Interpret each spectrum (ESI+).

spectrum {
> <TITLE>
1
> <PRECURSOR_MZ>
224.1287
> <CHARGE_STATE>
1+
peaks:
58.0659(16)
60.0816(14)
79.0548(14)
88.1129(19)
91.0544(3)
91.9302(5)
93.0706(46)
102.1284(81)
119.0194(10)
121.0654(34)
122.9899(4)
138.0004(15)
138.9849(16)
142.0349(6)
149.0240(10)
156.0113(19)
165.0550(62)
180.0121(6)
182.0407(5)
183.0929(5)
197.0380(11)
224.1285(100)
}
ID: The ion is C12H18NO3+. Estimated probability 1.00. Elutes at 10.9 min.
Fragment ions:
m/z 58.0659 C3H8N+
m/z 60.0816 C3H10N+
m/z 79.0548 C6H7+
m/z 88.1129 C5H14N+
m/z 91.0544 C7H7+
m/z 93.0706 C7H9+
m/z 121.0654 C8H9O+
m/z 165.0550 C9H9O3+
m/z 224.1285 C12H18NO3+ precursor

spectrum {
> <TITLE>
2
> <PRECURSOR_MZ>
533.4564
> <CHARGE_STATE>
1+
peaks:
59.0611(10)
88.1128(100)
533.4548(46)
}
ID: The ion is C32H62NaO4+. This ion alone may not settle the call. Much of the strong signal is not assigned to this ion. Elutes at 11.0 min.

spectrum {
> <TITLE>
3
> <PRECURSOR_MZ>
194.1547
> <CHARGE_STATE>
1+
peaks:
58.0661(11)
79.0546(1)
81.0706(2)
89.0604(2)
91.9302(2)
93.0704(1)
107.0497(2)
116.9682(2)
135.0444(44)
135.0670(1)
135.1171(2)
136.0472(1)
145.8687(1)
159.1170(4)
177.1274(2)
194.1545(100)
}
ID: C12H20NO+; most likely C12H19NO as [M+H]+. No structure assigned. Elutes at 11.0 min.

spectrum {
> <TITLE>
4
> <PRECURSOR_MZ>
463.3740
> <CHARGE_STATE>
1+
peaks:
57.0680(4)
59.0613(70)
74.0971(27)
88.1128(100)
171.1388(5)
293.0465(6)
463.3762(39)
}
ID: The ion is C27H52NaO4+. This ion alone may not settle the call. Much of the strong signal is not assigned to this ion. Elutes at 11.4 min.

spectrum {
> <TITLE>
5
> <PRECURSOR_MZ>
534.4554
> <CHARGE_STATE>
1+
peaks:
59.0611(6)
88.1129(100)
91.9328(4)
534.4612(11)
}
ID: Fragments with one fitting formula: 88.1129 C5H14N+, 59.0611 C2H7N2+. Elutes at 11.5 min.

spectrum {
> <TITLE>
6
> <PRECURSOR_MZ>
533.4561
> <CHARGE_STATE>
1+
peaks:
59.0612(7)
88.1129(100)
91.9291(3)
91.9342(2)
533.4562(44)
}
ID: The ion is C32H62NaO4+. This ion alone may not settle the call. Much of the strong signal is not assigned to this ion. Elutes at 11.7 min.

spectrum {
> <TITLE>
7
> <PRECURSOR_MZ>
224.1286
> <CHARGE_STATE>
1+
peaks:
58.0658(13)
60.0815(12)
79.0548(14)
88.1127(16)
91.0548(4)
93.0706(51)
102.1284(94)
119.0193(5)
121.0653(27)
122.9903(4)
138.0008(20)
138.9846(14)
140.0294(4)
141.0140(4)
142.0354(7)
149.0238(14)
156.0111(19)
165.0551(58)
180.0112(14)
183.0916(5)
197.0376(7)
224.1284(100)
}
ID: The ion is C12H18NO3+. Estimated probability 1.00. Elutes at 11.7 min.
Fragment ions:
m/z 58.0658 C3H8N+
m/z 60.0815 C3H10N+
m/z 79.0548 C6H7+
m/z 88.1127 C5H14N+
m/z 91.0548 C7H7+
m/z 93.0706 C7H9+
m/z 121.0653 C8H9O+
m/z 165.0551 C9H9O3+
m/z 224.1284 C12H18NO3+ precursor

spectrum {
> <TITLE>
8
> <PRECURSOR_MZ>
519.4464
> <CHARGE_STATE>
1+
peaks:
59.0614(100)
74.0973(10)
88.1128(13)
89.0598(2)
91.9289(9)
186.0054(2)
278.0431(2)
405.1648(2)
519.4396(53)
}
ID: Fragments with one fitting formula: 88.1128 C5H14N+, 74.0973 C4H12N+, 59.0614 C2H7N2+. Elutes at 12.1 min.

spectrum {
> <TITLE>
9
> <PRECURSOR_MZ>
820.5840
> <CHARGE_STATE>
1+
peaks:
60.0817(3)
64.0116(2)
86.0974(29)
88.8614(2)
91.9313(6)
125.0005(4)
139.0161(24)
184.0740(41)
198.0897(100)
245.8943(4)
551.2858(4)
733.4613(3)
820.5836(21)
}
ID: Tentative composition C47H83NO8P+. Elutes at 12.1 min.
Fragment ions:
m/z 86.0974 C5H12N+
m/z 139.0161 C3H8O4P+
m/z 184.0740 C5H15NO4P+
m/z 198.0897 C6H17NO4P+
m/z 820.5836 C47H83NO8P+ precursor

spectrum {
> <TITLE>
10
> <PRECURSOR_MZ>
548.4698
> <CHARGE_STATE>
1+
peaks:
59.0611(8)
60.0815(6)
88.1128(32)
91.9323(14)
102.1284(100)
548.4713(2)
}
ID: Fragments with one fitting formula: 102.1284 C6H16N+, 88.1128 C5H14N+, 60.0815 C3H10N+, 59.0611 C2H7N2+. Ranked ion formulas (unconfirmed): C35H58N5+, score 0.08. Elutes at 12.1 min.

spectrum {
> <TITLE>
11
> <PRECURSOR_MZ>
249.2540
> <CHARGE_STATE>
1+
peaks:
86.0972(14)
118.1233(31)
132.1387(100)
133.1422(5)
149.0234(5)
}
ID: Fragments with one fitting formula: 132.1387 C7H18NO+, 118.1233 C6H16NO+. Elutes at 12.1 min.

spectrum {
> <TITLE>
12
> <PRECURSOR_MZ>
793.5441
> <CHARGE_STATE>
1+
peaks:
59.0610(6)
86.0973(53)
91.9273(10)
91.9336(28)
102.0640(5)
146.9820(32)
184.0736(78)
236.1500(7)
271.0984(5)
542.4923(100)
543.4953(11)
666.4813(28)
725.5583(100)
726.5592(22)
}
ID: Fragments with one fitting formula: 86.0973 C5H12N+, 59.0610 C2H7N2+. Elutes at 12.2 min.

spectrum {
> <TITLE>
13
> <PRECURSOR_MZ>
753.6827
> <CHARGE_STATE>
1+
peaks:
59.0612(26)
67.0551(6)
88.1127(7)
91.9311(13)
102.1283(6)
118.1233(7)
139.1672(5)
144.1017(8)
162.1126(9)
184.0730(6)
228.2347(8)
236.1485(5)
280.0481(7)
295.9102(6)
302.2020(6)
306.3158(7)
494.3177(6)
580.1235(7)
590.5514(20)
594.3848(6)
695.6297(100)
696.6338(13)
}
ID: Fragments with one fitting formula: 118.1233 C6H16NO+, 102.1283 C6H16N+, 88.1127 C5H14N+, 67.0551 C5H7+, 59.0612 C2H7N2+. Elutes at 12.2 min.

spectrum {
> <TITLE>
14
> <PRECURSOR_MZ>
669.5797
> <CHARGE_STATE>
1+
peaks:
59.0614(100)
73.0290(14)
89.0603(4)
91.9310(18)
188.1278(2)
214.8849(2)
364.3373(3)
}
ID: Tentative composition C39H77N2O6+. This ion alone may not settle the call. Estimated probability 0.75. Elutes at 12.3 min.
Fragment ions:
m/z 59.0614 C2H7N2+
m/z 73.0290 C3H5O2+

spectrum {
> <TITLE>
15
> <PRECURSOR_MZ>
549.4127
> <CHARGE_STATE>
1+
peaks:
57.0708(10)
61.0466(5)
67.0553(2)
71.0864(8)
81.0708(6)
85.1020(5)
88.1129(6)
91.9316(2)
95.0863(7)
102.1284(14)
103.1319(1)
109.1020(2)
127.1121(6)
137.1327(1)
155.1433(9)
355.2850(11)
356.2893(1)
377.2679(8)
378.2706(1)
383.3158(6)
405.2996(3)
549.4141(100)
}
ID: The ion is C31H58NaO6+. Likely class: Glycerolipids. Estimated probability 1.00. Elutes at 12.3 min.
Fragment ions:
m/z 57.0708 C4H9+
m/z 67.0553 C5H7+
m/z 71.0864 C5H11+
m/z 81.0708 C6H9+
m/z 85.1020 C6H13+
m/z 95.0863 C7H11+
m/z 109.1020 C8H13+
m/z 127.1121 C8H15O+
m/z 137.1327 C10H17+
m/z 155.1433 C10H19O+
m/z 377.2679 C21H38NaO4+
m/z 405.2996 C23H42NaO4+
m/z 549.4141 C31H58NaO6+ precursor

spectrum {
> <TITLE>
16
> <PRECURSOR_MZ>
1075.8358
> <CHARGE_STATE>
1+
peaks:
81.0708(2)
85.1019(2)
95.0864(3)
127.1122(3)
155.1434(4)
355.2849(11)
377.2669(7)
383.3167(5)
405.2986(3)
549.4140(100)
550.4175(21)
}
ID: The ion is C62H116NaO12+. Much of the strong signal is not assigned to this ion. Elutes at 12.3 min.

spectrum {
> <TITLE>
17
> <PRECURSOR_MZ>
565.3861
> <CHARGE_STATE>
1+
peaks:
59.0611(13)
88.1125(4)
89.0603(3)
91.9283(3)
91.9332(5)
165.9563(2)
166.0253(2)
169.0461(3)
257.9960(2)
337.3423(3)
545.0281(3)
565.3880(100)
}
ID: The ion is C31H58KO6+. This ion alone may not settle the call. Elutes at 12.3 min.

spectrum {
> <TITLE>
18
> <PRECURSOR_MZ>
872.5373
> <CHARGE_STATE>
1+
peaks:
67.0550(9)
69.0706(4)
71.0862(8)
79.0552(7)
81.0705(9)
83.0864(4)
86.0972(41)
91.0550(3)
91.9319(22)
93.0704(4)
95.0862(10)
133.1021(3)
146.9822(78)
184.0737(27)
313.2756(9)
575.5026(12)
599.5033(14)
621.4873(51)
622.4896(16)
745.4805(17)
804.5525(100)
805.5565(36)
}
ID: Fragments with one fitting formula: 95.0862 C7H11+, 86.0972 C5H12N+, 81.0705 C6H9+, 79.0552 C6H7+, 71.0862 C5H11+, 67.0550 C5H7+. Elutes at 12.3 min.

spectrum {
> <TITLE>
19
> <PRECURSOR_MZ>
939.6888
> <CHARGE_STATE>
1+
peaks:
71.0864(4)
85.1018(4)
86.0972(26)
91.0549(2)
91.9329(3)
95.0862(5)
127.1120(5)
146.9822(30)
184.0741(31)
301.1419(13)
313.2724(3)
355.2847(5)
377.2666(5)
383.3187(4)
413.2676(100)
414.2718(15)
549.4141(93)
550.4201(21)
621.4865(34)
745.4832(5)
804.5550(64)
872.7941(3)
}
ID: Fragments with one fitting formula: 95.0862 C7H11+, 86.0972 C5H12N+. Elutes at 12.3 min.

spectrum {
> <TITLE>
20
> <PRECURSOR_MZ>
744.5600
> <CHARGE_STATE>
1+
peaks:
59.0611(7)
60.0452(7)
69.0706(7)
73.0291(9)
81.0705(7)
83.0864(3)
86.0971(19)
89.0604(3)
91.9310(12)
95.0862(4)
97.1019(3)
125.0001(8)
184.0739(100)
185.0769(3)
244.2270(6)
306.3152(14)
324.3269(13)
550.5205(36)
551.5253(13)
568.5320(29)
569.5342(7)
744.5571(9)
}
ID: Losses from the precursor: C6H8O6 to 568.5320. Fragments with one fitting formula: 86.0971 C5H12N+, 81.0705 C6H9+, 73.0291 C3H5O2+, 69.0706 C5H9+, 60.0452 C2H6NO+, 59.0611 C2H7N2+. Elutes at 12.4 min.

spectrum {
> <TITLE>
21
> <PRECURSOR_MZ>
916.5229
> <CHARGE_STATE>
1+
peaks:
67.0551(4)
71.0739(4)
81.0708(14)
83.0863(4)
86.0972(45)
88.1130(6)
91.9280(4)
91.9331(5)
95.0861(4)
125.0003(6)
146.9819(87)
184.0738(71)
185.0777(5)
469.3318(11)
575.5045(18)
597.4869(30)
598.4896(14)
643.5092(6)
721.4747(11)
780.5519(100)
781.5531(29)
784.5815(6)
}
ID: Fragments with one fitting formula: 88.1130 C5H14N+, 86.0972 C5H12N+, 81.0708 C6H9+. Elutes at 12.4 min.

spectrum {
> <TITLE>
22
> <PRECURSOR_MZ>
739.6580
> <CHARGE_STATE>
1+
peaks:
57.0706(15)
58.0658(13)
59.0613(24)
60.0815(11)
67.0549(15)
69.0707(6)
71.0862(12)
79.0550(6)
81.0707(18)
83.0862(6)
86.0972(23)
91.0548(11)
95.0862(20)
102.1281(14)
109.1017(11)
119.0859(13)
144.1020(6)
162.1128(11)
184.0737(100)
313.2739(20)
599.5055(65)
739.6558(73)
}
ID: Fragments with one fitting formula: 119.0859 C9H11+, 109.1017 C8H13+, 102.1281 C6H16N+, 95.0862 C7H11+, 91.0548 C7H7+, 86.0972 C5H12N+, 83.0862 C6H11+, 81.0707 C6H9+, 79.0550 C6H7+, 71.0862 C5H11+, 69.0707 C5H9+, 67.0549 C5H7+, 60.0815 C3H10N+, 59.0613 C2H7N2+, 58.0658 C3H8N+, 57.0706 C4H9+. Elutes at 12.4 min.

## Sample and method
Organism: Homo sapiens
Instrument: Q-Exactive
Preparation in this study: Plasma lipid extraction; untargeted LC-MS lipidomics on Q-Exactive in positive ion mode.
Study design: Untargeted plasma lipidomics of participants with early-stage lung cancer and normal controls, to find lipid biomarkers for early detection. Runs are positive-mode LC-MS of plasma from an exploratory cohort.
Material: plasma
Method: positive mode LC-MS, Q-Exactive
Clinical group: early-stage lung cancer
Study: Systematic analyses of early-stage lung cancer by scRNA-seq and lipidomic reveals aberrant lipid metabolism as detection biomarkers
